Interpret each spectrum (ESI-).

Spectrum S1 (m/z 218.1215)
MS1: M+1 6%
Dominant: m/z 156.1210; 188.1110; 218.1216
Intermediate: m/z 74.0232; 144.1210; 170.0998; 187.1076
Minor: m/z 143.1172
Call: Composition C9H17N2O4-; not identified further. What was isolated is the M+1 isotope of that ion. Eluted at 8.0 min. Energy setting: 30.

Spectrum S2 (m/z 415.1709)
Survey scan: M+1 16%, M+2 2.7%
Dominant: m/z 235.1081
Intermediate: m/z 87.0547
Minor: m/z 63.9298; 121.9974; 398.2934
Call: Mass differences fit C6H12O6 to 235.1081. Fragments with one fitting formula: 87.0547 C3H7N2O-. Ranked ion formulas (unconfirmed): C19H23N6O5- (score 0.14, explains 80%). Eluted at 7.6 min. Energy setting: 30.

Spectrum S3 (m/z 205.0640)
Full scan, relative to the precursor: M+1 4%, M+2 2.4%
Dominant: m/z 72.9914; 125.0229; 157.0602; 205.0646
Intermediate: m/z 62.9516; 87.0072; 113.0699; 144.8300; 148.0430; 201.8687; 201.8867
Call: [M-H]- of C7H14N2O3S; probably Glycylmethionine, CSCCC(NC(=O)CN)C(=O)O or a near isomer. Likely class: Carboxylic acids and derivatives. Confidence 0.89. Eluted at 8.1 min. Energy setting: 30.
Peak formulas, by exact mass: 205.0646 C7H13N2O3S- precursor; 157.0602 C6H9N2O3- (loss of CH4S); 148.0430 C5H10NO2S- (loss of C2H3NO); 125.0229 C6H5O3- (loss of CH8N2S); 113.0699 C5H9N2O- (loss of C2H4O2S); 87.0072 C3H3O3-; 72.9914 C2HO3-
Candidates for C7H14N2O3S [M-H]-, with the chance of each: 0.89 Glycylmethionine, CSCCC(NC(=O)CN)C(=O)O; 0.11 something else

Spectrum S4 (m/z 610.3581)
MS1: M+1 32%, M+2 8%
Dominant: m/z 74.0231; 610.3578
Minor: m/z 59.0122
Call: Tentatively CC(CCC(=O)NCC(=O)O)C1CCC2C3CCC4CC(OC5OC(CO)C(O)C(O)C5O)CCC4(C)C3CC(O)C12C or a related isomer (C32H53NO10, [M-H]-). Confidence 0.55. Eluted at 7.0 min. Energy setting: 30.
Peak formulas, by exact mass: 610.3578 C32H52NO10- precursor; 74.0231 C2H4NO2-
Candidates for C32H53NO10 [M-H]-, with the chance of each: 0.55 CC(CCC(=O)NCC(=O)O)C1CCC2C3CCC4CC(OC5OC(CO)C(O)C(O)C5O)CCC4(C)C3CC(O)C12C; 0.45 something else

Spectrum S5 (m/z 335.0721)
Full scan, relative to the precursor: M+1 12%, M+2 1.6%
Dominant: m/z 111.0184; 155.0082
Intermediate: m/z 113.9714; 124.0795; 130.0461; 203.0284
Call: Ion formula probably C16H15O8-. This ion alone may not settle the call. Much of the strong signal is not assigned to this ion. Eluted at 7.5 min. Energy setting: 30.

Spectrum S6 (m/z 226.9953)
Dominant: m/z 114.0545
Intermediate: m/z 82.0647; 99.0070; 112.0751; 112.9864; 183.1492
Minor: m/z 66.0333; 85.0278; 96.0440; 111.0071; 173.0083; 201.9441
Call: Ion formula probably C6H8ClO7-. The spectrum may be mixed. Eluted at 7.3 min. Energy setting: 30.

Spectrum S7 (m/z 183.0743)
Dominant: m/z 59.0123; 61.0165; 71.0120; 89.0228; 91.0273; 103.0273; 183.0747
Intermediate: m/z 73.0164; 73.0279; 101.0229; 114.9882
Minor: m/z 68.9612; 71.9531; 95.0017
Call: Fragments with one fitting formula: 89.0228 C3H5O3-, 73.0279 C3H5O2-, 71.0120 C3H3O2-, 59.0123 C2H3O2-. Eluted at 7.9 min. Energy setting: 30.

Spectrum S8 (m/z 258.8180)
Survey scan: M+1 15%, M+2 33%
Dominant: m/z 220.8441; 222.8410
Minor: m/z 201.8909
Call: Reads as inorganic or metal-containing ion. Confidence 0.65. Eluted at 6.9 min. Energy setting: 30.

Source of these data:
Acquired on: Thermo Q Exactive Plus Orbitrap
Study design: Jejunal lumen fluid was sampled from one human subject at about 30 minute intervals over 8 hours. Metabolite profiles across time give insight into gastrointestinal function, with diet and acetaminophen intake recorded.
Sample metadata: method: HILIC, negative mode; run type: pooled QC; material: Jejunum
Title: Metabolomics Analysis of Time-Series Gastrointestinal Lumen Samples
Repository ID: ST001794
